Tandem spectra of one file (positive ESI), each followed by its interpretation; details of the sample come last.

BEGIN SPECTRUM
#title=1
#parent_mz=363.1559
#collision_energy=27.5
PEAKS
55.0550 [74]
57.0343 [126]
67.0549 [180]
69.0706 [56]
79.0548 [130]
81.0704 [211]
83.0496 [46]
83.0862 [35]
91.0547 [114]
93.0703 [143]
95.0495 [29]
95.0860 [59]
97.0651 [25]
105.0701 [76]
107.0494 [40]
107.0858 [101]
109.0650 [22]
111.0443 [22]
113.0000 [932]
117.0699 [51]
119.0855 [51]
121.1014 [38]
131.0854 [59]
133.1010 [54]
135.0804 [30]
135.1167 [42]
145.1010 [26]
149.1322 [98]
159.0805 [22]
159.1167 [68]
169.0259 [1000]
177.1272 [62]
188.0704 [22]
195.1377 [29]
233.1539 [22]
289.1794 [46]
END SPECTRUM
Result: Low-mass fragments fit 159.1167 C12H15+, 149.1322 C11H17+, 133.1010 C10H13+, 131.0854 C10H11+, 119.0855 C9H11+, 117.0699 C9H9+, 107.0858 C8H11+, 105.0701 C8H9+, 95.0860 C7H11+, 93.0703 C7H9+, 91.0547 C7H7+, 81.0704 C6H9+. Tentative formulas, best first: C16H28O7P+ (78% of fragment height); C21H24NaO4+ (78% of fragment height). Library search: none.

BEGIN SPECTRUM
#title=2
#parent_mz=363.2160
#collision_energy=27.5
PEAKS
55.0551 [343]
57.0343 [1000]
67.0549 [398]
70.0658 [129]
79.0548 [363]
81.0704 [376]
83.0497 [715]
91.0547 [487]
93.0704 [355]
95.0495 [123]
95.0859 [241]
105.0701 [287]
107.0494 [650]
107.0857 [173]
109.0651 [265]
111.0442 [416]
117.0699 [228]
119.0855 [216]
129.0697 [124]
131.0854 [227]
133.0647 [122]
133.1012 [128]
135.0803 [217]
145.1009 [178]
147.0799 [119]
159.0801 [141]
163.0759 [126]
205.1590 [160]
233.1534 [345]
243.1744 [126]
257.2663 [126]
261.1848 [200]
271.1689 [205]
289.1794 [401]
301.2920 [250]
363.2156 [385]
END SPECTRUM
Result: Low-mass fragments fit 159.0801 C11H11O+, 145.1009 C11H13+, 135.0803 C9H11O+, 133.1012 C10H13+, 131.0854 C10H11+, 129.0697 C10H9+, 119.0855 C9H11+, 117.0699 C9H9+, 111.0442 C6H7O2+, 109.0651 C7H9O+, 107.0857 C8H11+, 107.0494 C7H7O+, 105.0701 C8H9+, 95.0859 C7H11+, 95.0495 C6H7O+, 93.0704 C7H9+, 91.0547 C7H7+, 83.0497 C5H7O+, 81.0704 C6H9+, 79.0548 C6H7+. Often a marker: 91.0547 (benzyl or tropylium); isomers are possible. No formula scored well. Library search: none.

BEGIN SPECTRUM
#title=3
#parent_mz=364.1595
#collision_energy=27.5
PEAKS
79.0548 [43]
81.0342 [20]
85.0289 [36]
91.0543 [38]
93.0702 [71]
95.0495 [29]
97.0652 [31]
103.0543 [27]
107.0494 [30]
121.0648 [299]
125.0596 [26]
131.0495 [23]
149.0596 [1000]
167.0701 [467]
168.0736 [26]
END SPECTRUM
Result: Likely aucubin, OCC1=CC(O)C2C=COC(OC3OC(CO)C(O)C(O)C3O)C12 or a close isomer (C15H22O9, [M+NH4]+). Class: Prenol lipids.
Peak formulas, by exact mass: m/z 79.0548 C6H7+; m/z 93.0702 C7H9+; m/z 121.0648 C8H9O+; m/z 149.0596 C9H9O2+; m/z 167.0701 C9H11O3+
Ranked candidates for C15H22O9 [M+NH4]+: aucubin, OCC1=CC(O)C2C=COC(OC3OC(CO)C(O)C(O)C3O)C12 0.71; CC12OC1CC1(O)C=COC(OC3OC(CO)C(O)C(O)C3O)C12 0.04; OCC1=CC(O)C2C=COC(OC3C(O)OC(CO)C(O)C3O)C12 0.03; not listed 0.22

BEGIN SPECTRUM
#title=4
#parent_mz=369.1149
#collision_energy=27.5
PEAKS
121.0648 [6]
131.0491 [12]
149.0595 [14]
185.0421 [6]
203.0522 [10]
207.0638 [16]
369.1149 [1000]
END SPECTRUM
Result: Likely aucubin, OCC1=CC(O)C2C=COC(OC3OC(CO)C(O)C(O)C3O)C12 or a close isomer (C15H22O9, [M+Na]+).
Peak formulas, by exact mass: m/z 121.0648 C8H9O+; m/z 131.0491 C9H7O+; m/z 149.0595 C9H9O2+; m/z 185.0421 C6H10NaO5+; m/z 203.0522 C6H12NaO6+; m/z 207.0638 C9H12NaO4+; m/z 369.1149 C15H22NaO9+ (precursor)
Ranked candidates for C15H22O9 [M+Na]+: aucubin, OCC1=CC(O)C2C=COC(OC3OC(CO)C(O)C(O)C3O)C12 0.72; OCC1OC(OC2OC=CC3C=CC(O)(CO)C32)C(O)C(O)C1O 0.05; CC12OC1CC1(O)C=COC(OC3OC(CO)C(O)C(O)C3O)C12 0.04; not listed 0.19

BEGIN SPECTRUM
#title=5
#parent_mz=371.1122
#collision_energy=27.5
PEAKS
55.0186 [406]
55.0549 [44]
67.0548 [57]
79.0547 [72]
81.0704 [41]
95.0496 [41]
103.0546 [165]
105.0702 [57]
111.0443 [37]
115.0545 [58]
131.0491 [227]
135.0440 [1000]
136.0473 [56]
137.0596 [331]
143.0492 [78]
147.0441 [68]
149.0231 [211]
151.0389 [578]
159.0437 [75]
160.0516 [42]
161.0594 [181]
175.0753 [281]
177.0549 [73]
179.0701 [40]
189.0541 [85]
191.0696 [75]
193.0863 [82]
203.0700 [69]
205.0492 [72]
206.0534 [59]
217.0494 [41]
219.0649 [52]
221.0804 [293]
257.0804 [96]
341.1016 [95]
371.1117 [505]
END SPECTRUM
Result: Likely formula C20H18O7 ([M+H]+, ion C20H19O7+).
Peak formulas, by exact mass: m/z 55.0186 C3H3O+; m/z 55.0549 C4H7+; m/z 67.0548 C5H7+; m/z 79.0547 C6H7+; m/z 81.0704 C6H9+; m/z 95.0496 C6H7O+; m/z 103.0546 C8H7+; m/z 105.0702 C8H9+; m/z 115.0545 C9H7+; m/z 131.0491 C9H7O+; m/z 135.0440 C8H7O2+; m/z 137.0596 C8H9O2+; m/z 143.0492 C10H7O+; m/z 147.0441 C9H7O2+; m/z 149.0231 C8H5O3+; m/z 151.0389 C8H7O3+; m/z 159.0437 C10H7O2+; m/z 161.0594 C10H9O2+; m/z 175.0753 C11H11O2+; m/z 177.0549 C10H9O3+; m/z 179.0701 C10H11O3+; m/z 189.0541 C11H9O3+; m/z 191.0696 C11H11O3+; m/z 193.0863 C11H13O3+; m/z 203.0700 C12H11O3+; m/z 205.0492 C11H9O4+; m/z 217.0494 C12H9O4+; m/z 219.0649 C12H11O4+; m/z 221.0804 C12H13O4+; m/z 257.0804 C15H13O4+; m/z 341.1016 C19H17O6+ (loss of CH2O); m/z 371.1117 C20H19O7+ (precursor)

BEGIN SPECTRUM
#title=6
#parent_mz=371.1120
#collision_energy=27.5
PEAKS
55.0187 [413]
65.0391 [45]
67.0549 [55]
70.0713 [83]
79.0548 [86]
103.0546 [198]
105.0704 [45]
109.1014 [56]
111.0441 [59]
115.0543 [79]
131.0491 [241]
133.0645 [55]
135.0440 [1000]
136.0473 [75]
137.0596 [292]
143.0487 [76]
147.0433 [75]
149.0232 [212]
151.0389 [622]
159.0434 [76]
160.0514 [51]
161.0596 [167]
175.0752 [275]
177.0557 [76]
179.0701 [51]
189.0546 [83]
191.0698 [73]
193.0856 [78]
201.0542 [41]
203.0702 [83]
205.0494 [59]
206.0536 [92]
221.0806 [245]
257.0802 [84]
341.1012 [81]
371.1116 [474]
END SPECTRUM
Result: Likely formula C20H18O7 ([M+H]+, ion C20H19O7+).
Peak formulas, by exact mass: m/z 55.0187 C3H3O+; m/z 65.0391 C5H5+; m/z 67.0549 C5H7+; m/z 79.0548 C6H7+; m/z 103.0546 C8H7+; m/z 105.0704 C8H9+; m/z 109.1014 C8H13+; m/z 111.0441 C6H7O2+; m/z 115.0543 C9H7+; m/z 131.0491 C9H7O+; m/z 133.0645 C9H9O+; m/z 135.0440 C8H7O2+; m/z 137.0596 C8H9O2+; m/z 143.0487 C10H7O+; m/z 147.0433 C9H7O2+; m/z 149.0232 C8H5O3+; m/z 151.0389 C8H7O3+; m/z 159.0434 C10H7O2+; m/z 161.0596 C10H9O2+; m/z 175.0752 C11H11O2+; m/z 179.0701 C10H11O3+; m/z 189.0546 C11H9O3+; m/z 191.0698 C11H11O3+; m/z 193.0856 C11H13O3+; m/z 201.0542 C12H9O3+; m/z 203.0702 C12H11O3+; m/z 205.0494 C11H9O4+; m/z 221.0806 C12H13O4+; m/z 257.0802 C15H13O4+; m/z 341.1012 C19H17O6+ (loss of CH2O); m/z 371.1116 C20H19O7+ (precursor)

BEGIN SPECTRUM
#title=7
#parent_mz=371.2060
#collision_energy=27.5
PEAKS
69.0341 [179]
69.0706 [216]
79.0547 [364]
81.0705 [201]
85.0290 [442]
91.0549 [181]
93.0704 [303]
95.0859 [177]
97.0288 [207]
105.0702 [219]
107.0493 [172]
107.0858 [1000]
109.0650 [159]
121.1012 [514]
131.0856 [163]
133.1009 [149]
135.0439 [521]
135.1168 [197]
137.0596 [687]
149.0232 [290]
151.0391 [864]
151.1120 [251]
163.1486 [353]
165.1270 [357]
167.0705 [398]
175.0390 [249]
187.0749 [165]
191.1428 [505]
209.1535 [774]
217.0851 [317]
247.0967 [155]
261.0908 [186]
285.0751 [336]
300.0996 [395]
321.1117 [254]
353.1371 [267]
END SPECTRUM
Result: Likely formula C19H30O7 ([M+H]+, ion C19H31O7+).
Peak formulas, by exact mass: m/z 69.0341 C4H5O+; m/z 69.0706 C5H9+; m/z 79.0547 C6H7+; m/z 81.0705 C6H9+; m/z 85.0290 C4H5O2+; m/z 91.0549 C7H7+; m/z 93.0704 C7H9+; m/z 95.0859 C7H11+; m/z 97.0288 C5H5O2+; m/z 105.0702 C8H9+; m/z 107.0493 C7H7O+; m/z 107.0858 C8H11+; m/z 109.0650 C7H9O+; m/z 121.1012 C9H13+; m/z 131.0856 C10H11+; m/z 133.1009 C10H13+; m/z 135.0439 C8H7O2+; m/z 135.1168 C10H15+; m/z 137.0596 C8H9O2+; m/z 149.0232 C8H5O3+; m/z 151.0391 C8H7O3+; m/z 151.1120 C10H15O+; m/z 163.1486 C12H19+; m/z 165.1270 C11H17O+; m/z 167.0705 C9H11O3+; m/z 175.0390 C10H7O3+; m/z 187.0749 C12H11O2+; m/z 191.1428 C13H19O+; m/z 209.1535 C13H21O2+

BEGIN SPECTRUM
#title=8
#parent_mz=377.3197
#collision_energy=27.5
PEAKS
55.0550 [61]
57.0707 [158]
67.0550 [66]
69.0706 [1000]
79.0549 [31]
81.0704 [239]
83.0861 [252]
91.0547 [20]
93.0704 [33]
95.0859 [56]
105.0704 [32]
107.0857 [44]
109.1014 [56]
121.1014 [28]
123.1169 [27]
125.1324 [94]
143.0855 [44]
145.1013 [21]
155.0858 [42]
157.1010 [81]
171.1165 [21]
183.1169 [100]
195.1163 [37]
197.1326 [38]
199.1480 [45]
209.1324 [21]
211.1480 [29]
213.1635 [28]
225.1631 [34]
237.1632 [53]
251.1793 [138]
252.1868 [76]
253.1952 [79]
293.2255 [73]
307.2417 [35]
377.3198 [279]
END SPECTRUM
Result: Likely formula C28H44O2 ([M+H-2H2O]+, ion C28H41+). Class: Steroids and steroid derivatives.
Peak formulas, by exact mass: m/z 55.0550 C4H7+; m/z 57.0707 C4H9+; m/z 67.0550 C5H7+; m/z 69.0706 C5H9+; m/z 81.0704 C6H9+; m/z 83.0861 C6H11+; m/z 95.0859 C7H11+; m/z 107.0857 C8H11+; m/z 109.1014 C8H13+; m/z 125.1324 C9H17+; m/z 143.0855 C11H11+; m/z 155.0858 C12H11+; m/z 157.1010 C12H13+; m/z 183.1169 C14H15+; m/z 199.1480 C15H19+; m/z 237.1632 C18H21+; m/z 251.1793 C19H23+; m/z 253.1952 C19H25+; m/z 377.3198 C28H41+ (precursor)
Ranked candidates for C28H44O2 [M+H-2H2O]+: 5,6-Epoxyergosterol, CC(C)C(C)C=CC(C)C1CCC2C3=CC4OC45CC(O)CCC5(C)C3CCC21C 0.21; CC(C)C(C)C=CC(C)C1CCC2C3=CCC4(O)CC(O)CCC4(C)C3=CCC21C (in silico) 0.04; CC(C)C(C)C=CC(C)C1CCC2C3=CC(O)C4=CC(O)CCC4(C)C3CCC21C (in silico) 0.04; not listed 0.71

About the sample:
Species named by the depositors: Catalpa ovata
Mass spectrometer: Q Exactive
Dataset: Reference metabolome of Catalpa ovata, several tissues, redundant spectra removed
